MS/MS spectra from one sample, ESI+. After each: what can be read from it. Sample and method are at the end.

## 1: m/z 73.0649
55.0545 | 1.000 = C4H7+ / 73.0649 | 0.491 = C4H9O+ (precursor)
Interpretation: C4H9O+; most likely C4H8O as [M+H]+. No structure assigned. Likely class: Organooxygen compounds. Estimated probability 0.95. Eluted at 15.3 min.
Possible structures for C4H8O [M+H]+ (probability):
- Butanone, CCC(C)=O 0.47
- 2-methylpropanal, CC(C)C=O 0.11
- other 0.42

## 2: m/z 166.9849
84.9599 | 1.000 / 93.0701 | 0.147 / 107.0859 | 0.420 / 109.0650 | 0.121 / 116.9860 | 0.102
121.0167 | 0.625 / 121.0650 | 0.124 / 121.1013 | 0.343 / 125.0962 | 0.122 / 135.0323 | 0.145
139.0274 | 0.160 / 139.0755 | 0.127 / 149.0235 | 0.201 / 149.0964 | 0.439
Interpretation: Unassigned. Eluted at 15.3 min.

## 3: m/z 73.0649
53.0388 | 0.041 / 55.0545 | 1.000 = C4H7+ / 73.0649 | 0.513 = C4H9O+ (precursor)
Interpretation: C4H9O+; most likely C4H8O as [M+H]+. No structure assigned. Estimated probability 0.95. Eluted at 15.4 min.
Possible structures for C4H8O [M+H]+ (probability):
- Butanone, CCC(C)=O 0.29
- 2-methylpropanal, CC(C)C=O 0.11
- other 0.60

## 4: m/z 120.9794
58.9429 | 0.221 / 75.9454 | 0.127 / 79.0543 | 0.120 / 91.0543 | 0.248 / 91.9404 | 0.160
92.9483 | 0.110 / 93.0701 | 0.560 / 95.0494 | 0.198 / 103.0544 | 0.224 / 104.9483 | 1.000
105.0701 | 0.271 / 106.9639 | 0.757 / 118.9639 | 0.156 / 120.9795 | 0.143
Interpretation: Probably not a sample metabolite as such: nickel adduct ion, NiC2H7O2+. Estimated probability 0.88. Eluted at 15.4 min.

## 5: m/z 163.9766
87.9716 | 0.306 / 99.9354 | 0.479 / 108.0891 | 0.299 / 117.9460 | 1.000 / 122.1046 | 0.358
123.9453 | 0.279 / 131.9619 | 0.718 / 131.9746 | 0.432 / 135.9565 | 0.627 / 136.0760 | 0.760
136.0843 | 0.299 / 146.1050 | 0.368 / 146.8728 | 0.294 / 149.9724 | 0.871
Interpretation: Likely inorganic or metal-containing ion. Estimated probability 0.80. Eluted at 15.3 min.

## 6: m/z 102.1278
56.0498 | 0.038 / 57.0701 | 0.065 = C4H9+ / 58.0654 | 0.362 = C3H8N+ / 72.0809 | 0.030 = C4H10N+ / 74.0238 | 0.049
74.0601 | 0.124 / 74.0965 | 0.181 = C4H12N+ / 84.0445 | 0.019 / 84.0809 | 0.028 / 85.0285 | 0.024
102.1279 | 1.000 = C6H16N+ (precursor)
Interpretation: [M+H]+ of C6H15N; best candidate, uncertain: Triethylamine, CCN(CC)CC. Likely class: Organonitrogen compounds. Estimated probability 0.55. Eluted at 15.4 min.
Possible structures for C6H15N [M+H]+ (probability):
- Triethylamine, CCN(CC)CC 0.55
- other 0.45

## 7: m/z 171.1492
72.0445 | 0.246 = C3H6NO+ / 83.0856 | 0.057 = C6H11+ / 89.0711 | 0.531 = C3H9N2O+ / 114.9711 | 0.029 / 128.9867 | 0.043
143.0024 | 0.053 / 143.0858 | 0.026 / 155.0022 | 0.027 / 157.0181 | 0.527 / 171.1494 | 1.000 = C9H19N2O+ (precursor)
Interpretation: [M+H]+ of C9H18N2O; best candidate, uncertain: 3-Cyclohexyl-1,1-dimethylurea, CN(C)C(=O)NC1CCCCC1. Estimated probability 0.53. Eluted at 15.3 min.
Possible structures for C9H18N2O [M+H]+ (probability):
- 3-Cyclohexyl-1,1-dimethylurea, CN(C)C(=O)NC1CCCCC1 0.53
- other 0.47

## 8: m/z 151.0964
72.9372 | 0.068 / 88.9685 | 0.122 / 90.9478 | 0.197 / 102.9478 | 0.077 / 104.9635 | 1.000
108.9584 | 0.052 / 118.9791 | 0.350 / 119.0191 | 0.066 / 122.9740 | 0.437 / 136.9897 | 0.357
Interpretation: C6H15O4+; most likely C6H14O4 as [M+H]+. No structure assigned. Some main peaks are unassigned, so the spectrum may be mixed. Eluted at 15.2 min.

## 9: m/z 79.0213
61.0108 | 0.217 = C2H5S+ / 62.0187 | 0.053 / 63.9979 | 0.647 / 79.0212 | 1.000 = C2H7OS+ (precursor)
Interpretation: Best structure, with high confidence: Dimethyl sulfoxide, C[S+](C)[O-] (C2H6OS, [M+H]+). Estimated probability 0.90. Eluted at 15.2 min.
Possible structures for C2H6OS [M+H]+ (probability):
- Dimethyl sulfoxide, C[S+](C)[O-] 0.90
- other 0.10

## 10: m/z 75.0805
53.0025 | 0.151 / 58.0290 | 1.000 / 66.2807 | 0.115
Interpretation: C4H11O+; most likely C4H10O as [M+H]+. No structure assigned. Eluted at 15.3 min.

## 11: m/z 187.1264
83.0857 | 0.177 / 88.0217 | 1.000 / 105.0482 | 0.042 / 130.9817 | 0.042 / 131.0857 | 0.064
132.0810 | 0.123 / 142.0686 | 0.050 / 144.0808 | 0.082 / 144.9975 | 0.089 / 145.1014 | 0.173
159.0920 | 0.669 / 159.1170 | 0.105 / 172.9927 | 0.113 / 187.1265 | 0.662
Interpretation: Ion formula probably C9H19N2S+. The call may need more than this one scan. Eluted at 15.4 min.

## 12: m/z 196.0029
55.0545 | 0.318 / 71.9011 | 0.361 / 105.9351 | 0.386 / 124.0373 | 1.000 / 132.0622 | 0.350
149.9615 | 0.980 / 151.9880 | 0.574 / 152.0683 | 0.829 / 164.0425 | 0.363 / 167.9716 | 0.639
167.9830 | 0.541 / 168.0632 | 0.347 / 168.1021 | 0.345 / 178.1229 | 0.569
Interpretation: Probably not a sample metabolite as such: iron adduct ion, FeC4H12O5+. Estimated probability 0.57. Eluted at 15.3 min.

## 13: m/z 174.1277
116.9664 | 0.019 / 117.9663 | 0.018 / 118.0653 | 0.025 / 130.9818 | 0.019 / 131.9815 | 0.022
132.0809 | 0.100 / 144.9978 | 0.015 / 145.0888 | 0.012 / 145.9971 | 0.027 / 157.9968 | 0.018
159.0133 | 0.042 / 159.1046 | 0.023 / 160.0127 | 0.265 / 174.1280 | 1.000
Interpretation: Composition C12H16N+; not identified further. This scan alone may not settle the call. Eluted at 15.3 min.

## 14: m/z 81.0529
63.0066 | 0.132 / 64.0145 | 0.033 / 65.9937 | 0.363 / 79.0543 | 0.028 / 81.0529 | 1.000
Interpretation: Ion formula probably C5H6N+. What was isolated is the M+1 isotope of that ion. Eluted at 15.3 min.

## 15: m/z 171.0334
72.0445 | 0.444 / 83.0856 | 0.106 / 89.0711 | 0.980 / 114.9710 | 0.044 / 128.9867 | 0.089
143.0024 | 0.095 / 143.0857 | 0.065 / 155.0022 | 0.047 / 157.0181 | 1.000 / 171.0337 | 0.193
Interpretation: Probably not a sample metabolite as such: calcium adduct ion, CaC7H10NNa+. Estimated probability 0.72. Eluted at 15.4 min.

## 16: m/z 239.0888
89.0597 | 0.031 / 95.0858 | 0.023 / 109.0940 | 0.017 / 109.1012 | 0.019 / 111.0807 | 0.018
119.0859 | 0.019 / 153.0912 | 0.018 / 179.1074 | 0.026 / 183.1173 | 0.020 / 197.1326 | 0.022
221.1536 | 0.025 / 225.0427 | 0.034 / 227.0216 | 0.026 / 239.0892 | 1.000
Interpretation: Composition C10H16NaO5+; not identified further. This ion alone may not settle the call. Eluted at 15.3 min.

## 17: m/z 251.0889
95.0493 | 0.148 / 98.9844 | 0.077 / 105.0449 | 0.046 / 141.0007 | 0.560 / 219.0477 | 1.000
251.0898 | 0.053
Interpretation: Ion formula probably C11H16NaO5+. This ion alone may not settle the call. Some main peaks are unassigned, so the spectrum may be mixed. Eluted at 15.6 min.

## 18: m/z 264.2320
55.9267 | 0.052 / 58.0655 | 0.223 = C3H8N+ / 63.9441 | 0.045 / 120.1620 | 0.054 / 177.1274 | 0.049 = C12H17O+
183.7900 | 0.056 / 208.0390 | 0.048 / 219.1747 | 1.000 = C15H23O+ / 264.2321 | 0.076 = C17H30NO+ (precursor)
Interpretation: [M+H]+ of C17H29NO; best candidate, uncertain: CN(C)Cc1cc(C(C)(C)C)c(O)c(C(C)(C)C)c1. Estimated probability 0.57. Eluted at 15.3 min.
Possible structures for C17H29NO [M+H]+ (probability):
- CN(C)Cc1cc(C(C)(C)C)c(O)c(C(C)(C)C)c1 0.57
- 2,6-ditert-butyl-4-(ethylaminomethyl)phenol, CCNCc1cc(C(C)(C)C)c(O)c(C(C)(C)C)c1 0.05
- other 0.38

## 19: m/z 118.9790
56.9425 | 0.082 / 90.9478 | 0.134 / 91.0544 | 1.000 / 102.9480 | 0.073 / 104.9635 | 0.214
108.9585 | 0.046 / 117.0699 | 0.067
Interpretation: Neutral losses: C2H4 to 90.9478. Eluted at 15.2 min.

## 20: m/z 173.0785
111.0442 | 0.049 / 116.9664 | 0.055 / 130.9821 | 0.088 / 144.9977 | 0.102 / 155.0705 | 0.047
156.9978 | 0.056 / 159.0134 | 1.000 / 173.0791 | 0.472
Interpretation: Ion formula probably C6H14NaO4+. This ion alone may not settle the call. Some main peaks are unassigned, so the spectrum may be mixed. Eluted at 15.4 min.

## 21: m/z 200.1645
67.0544 | 0.261 = C5H7+ / 74.0965 | 1.000 = C4H12N+ / 75.0998 | 0.357 / 81.0701 | 0.532 = C6H9+ / 85.0648 | 0.334 = C5H9O+
88.0757 | 0.413 = C4H10NO+ / 95.0856 | 0.723 = C7H11+ / 100.0759 | 0.286 = C5H10NO+ / 126.0911 | 0.272 = C7H12NO+ / 147.1166 | 0.440 = C11H15+
154.0419 | 0.329 / 165.1278 | 0.345 = C11H17O+ / 186.0242 | 0.698 / 200.1642 | 0.368 = C11H22NO2+ (precursor)
Interpretation: C11H22NO2+; most likely C11H21NO2 as [M+H]+. No structure assigned. Estimated probability 0.75. Eluted at 15.3 min.

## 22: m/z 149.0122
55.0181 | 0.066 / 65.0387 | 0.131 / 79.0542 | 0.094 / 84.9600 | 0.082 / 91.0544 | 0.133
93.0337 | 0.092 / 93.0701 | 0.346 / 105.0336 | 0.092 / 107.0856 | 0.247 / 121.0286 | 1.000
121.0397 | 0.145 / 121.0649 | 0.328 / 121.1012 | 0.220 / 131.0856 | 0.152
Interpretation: By mass alone: 55.0181 C3H3O+. Eluted at 15.4 min.

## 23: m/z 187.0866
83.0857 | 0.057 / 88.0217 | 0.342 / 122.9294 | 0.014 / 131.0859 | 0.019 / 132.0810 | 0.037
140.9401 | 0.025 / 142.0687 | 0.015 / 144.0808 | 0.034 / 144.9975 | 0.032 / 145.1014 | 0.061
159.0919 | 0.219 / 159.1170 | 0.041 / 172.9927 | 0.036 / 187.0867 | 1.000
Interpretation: C11H11N2O+; most likely C11H10N2O as [M+H]+. No structure assigned. Eluted at 15.4 min.

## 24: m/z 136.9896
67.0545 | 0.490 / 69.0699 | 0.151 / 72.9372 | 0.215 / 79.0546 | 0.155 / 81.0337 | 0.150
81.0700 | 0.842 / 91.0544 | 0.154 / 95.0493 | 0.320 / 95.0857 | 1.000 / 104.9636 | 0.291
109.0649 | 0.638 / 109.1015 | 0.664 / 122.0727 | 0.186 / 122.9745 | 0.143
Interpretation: Probably not a sample metabolite as such: iron adduct ion, FeC2H9O3+. This scan alone may not settle the call. Estimated probability 0.95. Eluted at 15.4 min.

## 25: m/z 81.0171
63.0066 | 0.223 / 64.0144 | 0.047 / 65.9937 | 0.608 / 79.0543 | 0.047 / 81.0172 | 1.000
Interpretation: Neutral losses: H2O to 63.0066. Eluted at 15.3 min.

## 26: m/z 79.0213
61.0109 | 0.213 = C2H5S+ / 62.0187 | 0.052 / 63.9979 | 0.613 / 79.0213 | 1.000 = C2H7OS+ (precursor)
Interpretation: Best structure, with high confidence: Dimethyl sulfoxide, C[S+](C)[O-] (C2H6OS, [M+H]+). Estimated probability 0.90. Eluted at 15.4 min.
Possible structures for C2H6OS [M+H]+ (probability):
- Dimethyl sulfoxide, C[S+](C)[O-] 0.90
- other 0.10

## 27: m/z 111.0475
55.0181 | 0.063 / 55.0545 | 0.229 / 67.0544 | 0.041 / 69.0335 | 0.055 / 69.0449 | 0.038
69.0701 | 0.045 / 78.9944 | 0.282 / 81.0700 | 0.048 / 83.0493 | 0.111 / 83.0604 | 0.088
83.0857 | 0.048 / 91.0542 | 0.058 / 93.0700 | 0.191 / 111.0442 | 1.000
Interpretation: Unassigned. Eluted at 15.2 min.

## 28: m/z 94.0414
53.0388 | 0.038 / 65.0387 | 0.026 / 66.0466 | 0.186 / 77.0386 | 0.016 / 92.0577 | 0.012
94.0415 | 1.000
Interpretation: Neutral losses: CO to 66.0466. By mass alone: 77.0386 C6H5+, 65.0387 C5H5+, 53.0388 C4H5+. Eluted at 15.4 min.

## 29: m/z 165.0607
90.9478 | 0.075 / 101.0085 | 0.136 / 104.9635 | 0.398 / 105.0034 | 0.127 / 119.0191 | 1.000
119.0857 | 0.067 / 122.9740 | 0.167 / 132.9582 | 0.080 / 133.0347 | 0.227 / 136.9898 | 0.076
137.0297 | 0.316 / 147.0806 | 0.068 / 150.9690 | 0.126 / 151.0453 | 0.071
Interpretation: Probably not a sample metabolite as such: magnesium adduct ion, MgC4H13O5+. Estimated probability 0.79. Eluted at 15.2 min.

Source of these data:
Acquired on: Q Exactive HF
Preparation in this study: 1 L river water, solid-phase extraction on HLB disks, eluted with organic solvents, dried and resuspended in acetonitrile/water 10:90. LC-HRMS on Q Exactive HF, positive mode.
Setting: river, Luxembourg monitoring
Method: LC-HRMS Q Exactive HF, positive mode
Extract: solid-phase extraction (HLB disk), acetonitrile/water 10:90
Material: river surface water
Project: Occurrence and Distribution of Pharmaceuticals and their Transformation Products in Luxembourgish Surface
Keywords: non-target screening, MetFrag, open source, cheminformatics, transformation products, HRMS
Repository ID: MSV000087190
